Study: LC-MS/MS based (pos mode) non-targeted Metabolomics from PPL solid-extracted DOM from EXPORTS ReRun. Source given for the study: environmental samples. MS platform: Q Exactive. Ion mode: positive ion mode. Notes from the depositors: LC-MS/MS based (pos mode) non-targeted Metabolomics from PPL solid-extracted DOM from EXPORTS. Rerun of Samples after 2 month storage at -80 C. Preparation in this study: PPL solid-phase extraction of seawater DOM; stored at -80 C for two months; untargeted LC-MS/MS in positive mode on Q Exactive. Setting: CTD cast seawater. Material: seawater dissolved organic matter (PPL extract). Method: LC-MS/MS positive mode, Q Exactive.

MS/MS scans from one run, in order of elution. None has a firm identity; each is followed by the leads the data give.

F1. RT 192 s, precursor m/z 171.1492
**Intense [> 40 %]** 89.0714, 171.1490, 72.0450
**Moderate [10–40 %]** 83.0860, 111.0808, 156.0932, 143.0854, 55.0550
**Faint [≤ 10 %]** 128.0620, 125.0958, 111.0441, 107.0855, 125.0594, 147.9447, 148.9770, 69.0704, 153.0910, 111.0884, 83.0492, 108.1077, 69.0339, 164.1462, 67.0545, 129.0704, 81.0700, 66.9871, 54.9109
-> Peaks explained: 111.0808 C7H11O+, 89.0714 C3H9N2O+, 83.0860 C6H11+, 72.0450 C3H6NO+. Likely formula C9H18N2O ([M+H]+, ion C9H19N2O+). Estimated probability 0.86.
Candidates for C9H18N2O [M+H]+, with the chance of each: 3-Cyclohexyl-1,1-dimethylurea, CN(C)C(=O)NC1CCCCC1: 0.47; not listed: 0.53

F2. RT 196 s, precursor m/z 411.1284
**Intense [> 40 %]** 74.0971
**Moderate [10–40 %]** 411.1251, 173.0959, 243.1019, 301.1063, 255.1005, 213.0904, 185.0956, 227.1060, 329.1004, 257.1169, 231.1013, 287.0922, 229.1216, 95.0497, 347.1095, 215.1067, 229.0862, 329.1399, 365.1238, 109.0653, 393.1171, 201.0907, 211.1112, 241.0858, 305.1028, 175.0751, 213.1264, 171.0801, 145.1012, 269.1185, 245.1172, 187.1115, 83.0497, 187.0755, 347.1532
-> Likely formula C19H22O10 ([M+H]+, ion C19H23O10+). A better scan would help confirm this. Estimated probability 0.80.

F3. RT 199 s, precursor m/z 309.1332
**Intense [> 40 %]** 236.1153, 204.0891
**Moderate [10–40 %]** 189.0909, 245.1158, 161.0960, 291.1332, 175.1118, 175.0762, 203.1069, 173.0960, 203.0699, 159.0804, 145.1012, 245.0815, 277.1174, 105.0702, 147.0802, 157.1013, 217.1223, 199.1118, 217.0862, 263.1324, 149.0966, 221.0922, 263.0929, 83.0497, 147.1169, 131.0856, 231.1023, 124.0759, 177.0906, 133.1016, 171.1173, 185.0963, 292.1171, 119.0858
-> Fragment formulas: 189.0909 C12H13O2+, 175.1118 C12H15O+, 161.0960 C11H13O+. Likely formula C16H20O6 ([M+H]+, ion C16H21O6+). Estimated probability 0.92.

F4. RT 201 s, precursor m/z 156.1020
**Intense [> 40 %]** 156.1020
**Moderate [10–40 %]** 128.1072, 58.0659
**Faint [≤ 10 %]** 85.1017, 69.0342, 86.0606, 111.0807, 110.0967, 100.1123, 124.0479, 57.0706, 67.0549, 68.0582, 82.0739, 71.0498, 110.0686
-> Assigned ions: 128.1072 C7H14NO+, 85.1017 C6H13+, 58.0659 C3H8N+. Likely formula C8H13NO2 ([M+H]+, ion C8H14NO2+). Estimated probability 0.89.
Candidates for C8H13NO2 [M+H]+, with the chance of each: 3,3,4,4-tetramethylpyrrolidine-2,5-dione, CC1(C)C(=O)NC(=O)C1(C)C: 0.12; 3-methyl-4-propan-2-ylpyrrolidine-2,5-dione, CC(C)C1C(=O)NC(=O)C1C: 0.03; not listed: 0.85

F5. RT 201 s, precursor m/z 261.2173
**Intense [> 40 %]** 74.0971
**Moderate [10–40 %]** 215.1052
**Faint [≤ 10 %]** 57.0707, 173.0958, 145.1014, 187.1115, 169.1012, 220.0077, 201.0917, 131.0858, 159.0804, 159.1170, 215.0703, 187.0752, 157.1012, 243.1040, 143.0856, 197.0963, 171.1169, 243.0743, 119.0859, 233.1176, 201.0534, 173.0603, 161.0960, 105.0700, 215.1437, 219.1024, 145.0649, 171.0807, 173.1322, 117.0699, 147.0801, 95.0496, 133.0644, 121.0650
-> Tentative formulas, best first: C13H29N2O3+ (26% of fragment height). Fragments with one fitting formula: 74.0971 C4H12N+.

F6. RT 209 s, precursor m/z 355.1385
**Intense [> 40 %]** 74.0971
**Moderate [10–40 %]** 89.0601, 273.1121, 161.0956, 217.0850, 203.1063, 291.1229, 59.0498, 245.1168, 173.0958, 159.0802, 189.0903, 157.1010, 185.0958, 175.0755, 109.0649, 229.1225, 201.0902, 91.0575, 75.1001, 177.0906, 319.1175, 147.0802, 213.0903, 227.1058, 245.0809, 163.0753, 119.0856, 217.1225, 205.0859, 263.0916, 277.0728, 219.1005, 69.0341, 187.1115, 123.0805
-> Assigned ions: 273.1121 C16H17O4+, 203.1063 C13H15O2+, 161.0956 C11H13O+, 89.0601 C4H9O2+. Likely formula C17H22O8 ([M+H]+, ion C17H23O8+). Estimated probability 0.95.

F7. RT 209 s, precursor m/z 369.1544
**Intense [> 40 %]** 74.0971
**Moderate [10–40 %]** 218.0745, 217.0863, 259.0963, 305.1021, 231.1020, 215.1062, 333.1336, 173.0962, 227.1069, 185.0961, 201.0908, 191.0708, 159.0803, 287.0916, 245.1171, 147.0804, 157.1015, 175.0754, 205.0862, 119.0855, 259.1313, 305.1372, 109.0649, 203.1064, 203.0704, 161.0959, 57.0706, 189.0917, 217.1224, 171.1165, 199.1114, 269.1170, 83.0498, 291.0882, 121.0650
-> Assigned ions: 259.0963 C15H15O4+, 217.0863 C13H13O3+. Best ion formula, uncertain: C18H25O8+. Estimated probability 0.62.
Candidates for C18H24O8 [M+H]+, with the chance of each: CC(=O)OC1CC(O)C2OC3C=C(C)C(=O)C(O)C3(CO)C1(C)C21CO1: 0.07; COCC1=C2C(=CC3(C)CCC(O)(O3)C(C)(O)CC2OC(C)=O)OC1=O: 0.05; not listed: 0.88

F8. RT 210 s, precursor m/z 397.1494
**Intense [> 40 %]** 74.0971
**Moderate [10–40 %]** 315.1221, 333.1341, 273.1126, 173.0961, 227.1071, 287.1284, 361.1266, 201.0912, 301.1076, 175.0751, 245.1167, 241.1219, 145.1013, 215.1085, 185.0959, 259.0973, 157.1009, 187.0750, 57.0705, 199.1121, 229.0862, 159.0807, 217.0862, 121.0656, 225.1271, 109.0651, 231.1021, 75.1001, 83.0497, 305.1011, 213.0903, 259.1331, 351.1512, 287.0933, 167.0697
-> Fragment formulas: 333.1341 C18H21O6+, 273.1126 C16H17O4+, 173.0961 C12H13O+. Likely formula C19H24O9 ([M+H]+, ion C19H25O9+). Estimated probability 0.89.
